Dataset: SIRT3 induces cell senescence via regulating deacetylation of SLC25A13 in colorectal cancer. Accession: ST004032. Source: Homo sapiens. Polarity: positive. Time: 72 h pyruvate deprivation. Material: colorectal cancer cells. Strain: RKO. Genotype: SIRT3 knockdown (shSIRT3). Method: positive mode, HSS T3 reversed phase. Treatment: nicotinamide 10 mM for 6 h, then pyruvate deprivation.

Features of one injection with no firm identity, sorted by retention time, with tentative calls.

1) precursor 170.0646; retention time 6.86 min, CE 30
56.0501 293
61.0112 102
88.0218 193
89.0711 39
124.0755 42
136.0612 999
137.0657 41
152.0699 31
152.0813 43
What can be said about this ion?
Likely multiply charged ion. This ion alone may not settle the call. Confidence 0.90.

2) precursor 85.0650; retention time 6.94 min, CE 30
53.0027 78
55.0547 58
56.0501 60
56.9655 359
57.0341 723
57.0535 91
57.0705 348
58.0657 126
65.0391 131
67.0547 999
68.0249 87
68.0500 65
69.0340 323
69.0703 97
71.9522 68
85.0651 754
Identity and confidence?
Losses from the precursor: H2O to 67.0547, CO to 57.0705, C2H4 to 57.0341. Ion formula probably C5H9O+. Confidence 0.87. The spectrum may be mixed.
Chance of each structure for C5H8O [M+H]+: Ethyl vinyl ketone, C=CC(=O)CC (0.25) | 2,3-dimethylcyclopropan-1-one, CC1C(=O)C1C (0.09) | 4-Penten-2-one, C=CCC(C)=O (0.06) | [(1S,3R)-2-bicyclo[1.1.0]butanyl]methanol, OCC1C2CC12 (0.06) | 5-methyl-2,3-dihydrofuran, CC1=CCCO1 (0.04) | not listed (0.50)

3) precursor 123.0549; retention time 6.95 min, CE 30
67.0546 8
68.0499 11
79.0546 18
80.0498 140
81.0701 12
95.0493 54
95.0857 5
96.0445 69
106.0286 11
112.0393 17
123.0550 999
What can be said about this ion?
Losses from the precursor: HCN to 96.0445, HNCO to 80.0498. Tentatively Nicotinamide, NC(=O)c1cccnc1 (C6H6N2O, [M+H]+). Class: Pyridines and derivatives. Confidence 0.57.
Chance of each structure for C6H6N2O [M+H]+: Nicotinamide, NC(=O)c1cccnc1 (0.57) | not listed (0.43)

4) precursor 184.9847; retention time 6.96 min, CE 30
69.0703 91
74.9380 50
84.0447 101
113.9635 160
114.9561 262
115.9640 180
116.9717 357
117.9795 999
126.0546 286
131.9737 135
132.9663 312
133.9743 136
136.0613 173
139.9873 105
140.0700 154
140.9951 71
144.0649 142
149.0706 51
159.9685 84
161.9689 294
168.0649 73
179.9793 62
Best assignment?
Likely inorganic or metal-containing ion. Confidence 0.80.

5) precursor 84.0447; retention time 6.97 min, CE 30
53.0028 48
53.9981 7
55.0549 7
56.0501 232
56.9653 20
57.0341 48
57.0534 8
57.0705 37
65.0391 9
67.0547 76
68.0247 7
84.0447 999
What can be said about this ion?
Losses from the precursor: CO to 56.0501. No confident formula. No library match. The spectrum may be mixed.

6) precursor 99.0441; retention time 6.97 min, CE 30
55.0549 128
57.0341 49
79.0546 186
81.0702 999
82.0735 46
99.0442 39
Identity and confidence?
Peaks explained: 57.0341 C3H5O+, 55.0549 C4H7+. Ion C5H7O2+, likely [M+H]+ of C5H6O2; structure open. Much of the strong signal is not assigned to this ion. The spectrum may be mixed.

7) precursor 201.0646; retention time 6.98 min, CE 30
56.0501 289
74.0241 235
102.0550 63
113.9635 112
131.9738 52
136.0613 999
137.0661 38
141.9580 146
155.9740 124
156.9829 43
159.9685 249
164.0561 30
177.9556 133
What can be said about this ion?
By mass alone: 136.0613 C5H6N5+, 74.0241 C2H4NO2+. No confident formula. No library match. The spectrum may be mixed.

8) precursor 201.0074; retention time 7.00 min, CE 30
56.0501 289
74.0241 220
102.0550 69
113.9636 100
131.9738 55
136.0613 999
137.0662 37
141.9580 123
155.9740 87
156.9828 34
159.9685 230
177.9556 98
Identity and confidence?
Likely inorganic or metal-containing ion. This scan alone may not settle the call. Confidence 0.78. The spectrum may be mixed.

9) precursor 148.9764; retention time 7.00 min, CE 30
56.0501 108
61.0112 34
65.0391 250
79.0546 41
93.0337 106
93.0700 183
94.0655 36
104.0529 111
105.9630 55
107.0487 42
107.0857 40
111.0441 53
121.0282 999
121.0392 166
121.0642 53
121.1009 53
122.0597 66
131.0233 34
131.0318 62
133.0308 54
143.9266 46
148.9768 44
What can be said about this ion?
No confident formula. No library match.

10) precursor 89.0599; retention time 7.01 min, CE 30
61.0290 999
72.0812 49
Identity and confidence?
Losses from the precursor: C2H4 to 61.0290. Ion C4H9O2+, likely [M+H]+ of C4H8O2; structure open. Confidence 0.76.
Chance of each structure for C4H8O2 [M+H]+: Ethyl acetate, CCOC(C)=O (0.41) | 2-methoxy-3-methyloxirane, COC1OC1C (0.05) | 2-methyloxetan-2-ol, CC1(O)CCO1 (0.04) | not listed (0.50)

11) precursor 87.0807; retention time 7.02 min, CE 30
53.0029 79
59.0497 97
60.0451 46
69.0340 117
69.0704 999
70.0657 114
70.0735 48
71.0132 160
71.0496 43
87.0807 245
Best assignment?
Losses from the precursor: H2O to 69.0704. By mass alone: 69.0704 C5H9+, 59.0497 C3H7O+. No confident formula. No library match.

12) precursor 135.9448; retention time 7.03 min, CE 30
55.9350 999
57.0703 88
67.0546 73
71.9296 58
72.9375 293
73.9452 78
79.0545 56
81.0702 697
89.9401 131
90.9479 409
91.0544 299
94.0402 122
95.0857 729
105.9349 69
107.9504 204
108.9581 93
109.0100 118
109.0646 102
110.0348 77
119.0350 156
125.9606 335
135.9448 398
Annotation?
Likely inorganic or metal-containing ion. Confidence 0.80. The spectrum may be mixed.

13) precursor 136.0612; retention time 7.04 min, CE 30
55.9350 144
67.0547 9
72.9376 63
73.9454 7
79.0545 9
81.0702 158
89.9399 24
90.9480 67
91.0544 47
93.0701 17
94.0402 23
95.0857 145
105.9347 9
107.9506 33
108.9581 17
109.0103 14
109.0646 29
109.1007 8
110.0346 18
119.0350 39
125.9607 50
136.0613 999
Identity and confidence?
Ion formula probably C5H6N5+. The spectrum may be mixed.

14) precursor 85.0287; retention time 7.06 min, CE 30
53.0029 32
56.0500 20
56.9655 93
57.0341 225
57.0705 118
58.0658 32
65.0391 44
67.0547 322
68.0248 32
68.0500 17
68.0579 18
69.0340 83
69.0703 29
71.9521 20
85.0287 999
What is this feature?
Losses from the precursor: CO to 57.0341. By mass alone: 69.0340 C4H5O+. No confident formula. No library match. The spectrum may be mixed.

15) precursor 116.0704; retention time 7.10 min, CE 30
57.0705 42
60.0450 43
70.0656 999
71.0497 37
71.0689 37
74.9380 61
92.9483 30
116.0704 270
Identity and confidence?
Losses from the precursor: CH2O2 to 70.0656. Main product ions: 70.0656 C4H8N+, 60.0450 C2H6NO+, 57.0705 C4H9+. [M+H]+ of C5H9NO2, probably Proline, O=C(O)C1CCCN1. Class: Carboxylic acids and derivatives. Confidence 0.87.
Chance of each structure for C5H9NO2 [M+H]+: Proline, O=C(O)C1CCCN1 (0.87) | not listed (0.13)

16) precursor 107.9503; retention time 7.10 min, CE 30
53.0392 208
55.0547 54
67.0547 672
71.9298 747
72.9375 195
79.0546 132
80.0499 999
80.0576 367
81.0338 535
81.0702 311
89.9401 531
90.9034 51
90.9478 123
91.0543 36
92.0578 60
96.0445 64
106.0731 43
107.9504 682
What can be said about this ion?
Losses from the precursor: H2O to 89.9401, 2 H2O to 71.9298. No confident formula. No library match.

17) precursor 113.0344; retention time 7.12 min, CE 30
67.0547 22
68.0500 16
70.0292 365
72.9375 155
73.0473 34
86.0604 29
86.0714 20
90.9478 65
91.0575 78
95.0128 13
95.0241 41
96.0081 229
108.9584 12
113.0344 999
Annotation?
Losses from the precursor: NH3 to 96.0081, H2O to 95.0241, HNCO to 70.0292. Tentatively Uracil, O=c1cc[nH]c(=O)[nH]1 (C4H4N2O2, [M+H]+). Confidence 0.54.
Chance of each structure for C4H4N2O2 [M+H]+: Uracil, O=c1cc[nH]c(=O)[nH]1 (0.54) | not listed (0.46)

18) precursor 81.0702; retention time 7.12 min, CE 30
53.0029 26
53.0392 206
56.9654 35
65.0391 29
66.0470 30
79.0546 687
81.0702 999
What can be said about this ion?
Losses from the precursor: C2H4 to 53.0392. By mass alone: 79.0546 C6H7+. No confident formula. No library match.

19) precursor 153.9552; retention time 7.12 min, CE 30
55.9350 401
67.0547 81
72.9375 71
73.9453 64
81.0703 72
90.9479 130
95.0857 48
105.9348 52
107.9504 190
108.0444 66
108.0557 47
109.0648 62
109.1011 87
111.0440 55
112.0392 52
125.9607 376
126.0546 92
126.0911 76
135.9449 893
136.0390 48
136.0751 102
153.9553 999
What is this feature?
Likely iron adduct ion: FeC2H5NO2Na+. Confidence 0.97.

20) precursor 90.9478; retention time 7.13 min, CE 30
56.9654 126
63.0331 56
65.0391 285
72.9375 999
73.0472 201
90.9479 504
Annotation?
Losses from the precursor: H2O to 72.9375. No confident formula. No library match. The spectrum may be mixed.

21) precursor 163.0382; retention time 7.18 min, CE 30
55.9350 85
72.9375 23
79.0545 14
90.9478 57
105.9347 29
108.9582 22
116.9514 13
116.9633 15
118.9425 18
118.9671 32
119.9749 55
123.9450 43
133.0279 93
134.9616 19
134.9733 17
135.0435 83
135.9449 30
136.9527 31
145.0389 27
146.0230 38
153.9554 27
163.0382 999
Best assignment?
Losses from the precursor: CO to 135.0435, CH2O to 133.0279. Composition C9H7O3+; not identified further.

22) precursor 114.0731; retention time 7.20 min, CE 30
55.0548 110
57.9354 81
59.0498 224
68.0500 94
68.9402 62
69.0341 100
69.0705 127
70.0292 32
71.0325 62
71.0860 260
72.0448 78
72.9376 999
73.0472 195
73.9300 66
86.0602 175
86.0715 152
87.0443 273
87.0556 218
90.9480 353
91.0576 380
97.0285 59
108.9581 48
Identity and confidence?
No confident formula. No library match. The spectrum may be mixed.
